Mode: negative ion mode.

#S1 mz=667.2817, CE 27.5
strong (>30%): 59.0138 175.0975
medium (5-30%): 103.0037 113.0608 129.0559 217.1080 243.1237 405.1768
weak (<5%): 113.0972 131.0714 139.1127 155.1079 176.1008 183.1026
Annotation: Low-mass fragments fit 129.0559 C6H9O3-, 113.0608 C6H9O2-, 103.0037 C3H3O4-, 59.0138 C2H3O2-.

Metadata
Organism listed for the study: Sedum alfredii
Acquired on: Q Exactive
Data set: Reference metabolome of Sedum alfredii, several tissues, redundant spectra removed
